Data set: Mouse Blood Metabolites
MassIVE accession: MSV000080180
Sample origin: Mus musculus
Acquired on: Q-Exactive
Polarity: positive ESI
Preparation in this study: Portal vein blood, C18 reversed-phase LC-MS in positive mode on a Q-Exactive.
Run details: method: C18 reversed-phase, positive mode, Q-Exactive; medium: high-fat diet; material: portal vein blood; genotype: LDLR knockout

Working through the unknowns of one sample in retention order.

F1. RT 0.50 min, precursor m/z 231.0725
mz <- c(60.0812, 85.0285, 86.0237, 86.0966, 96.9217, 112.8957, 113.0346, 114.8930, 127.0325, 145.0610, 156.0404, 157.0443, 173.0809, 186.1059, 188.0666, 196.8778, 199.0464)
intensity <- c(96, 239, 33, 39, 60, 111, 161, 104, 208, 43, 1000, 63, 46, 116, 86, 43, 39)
Losses from the precursor: C2H5NO2 to 156.0404. Tentative composition C10H12N2NaO3+. This ion alone may not settle the call. Some main peaks are unassigned, so the spectrum may be mixed.

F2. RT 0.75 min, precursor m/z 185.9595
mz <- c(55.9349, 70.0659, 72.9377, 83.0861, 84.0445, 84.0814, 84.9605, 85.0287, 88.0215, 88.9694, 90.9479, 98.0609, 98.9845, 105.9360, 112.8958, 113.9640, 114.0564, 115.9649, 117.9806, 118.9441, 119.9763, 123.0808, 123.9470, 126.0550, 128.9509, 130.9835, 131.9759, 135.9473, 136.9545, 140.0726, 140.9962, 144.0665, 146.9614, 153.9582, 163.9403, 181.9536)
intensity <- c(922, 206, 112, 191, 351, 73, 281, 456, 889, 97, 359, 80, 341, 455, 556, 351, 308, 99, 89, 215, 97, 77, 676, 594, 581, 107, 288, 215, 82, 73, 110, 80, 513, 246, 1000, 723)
Reads as inorganic or metal-containing ion. Confidence 0.80.

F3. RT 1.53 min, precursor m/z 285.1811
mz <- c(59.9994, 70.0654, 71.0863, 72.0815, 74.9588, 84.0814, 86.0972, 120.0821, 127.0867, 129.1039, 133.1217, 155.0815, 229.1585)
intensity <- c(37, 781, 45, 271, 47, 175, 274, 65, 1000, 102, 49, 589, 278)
Main product ions: 155.0815 C7H11N2O2+, 127.0867 C6H11N2O+, 70.0654 C4H8N+. Likely formula C14H24N2O4 ([M+H]+, ion C14H25N2O4+). Confidence 0.77.
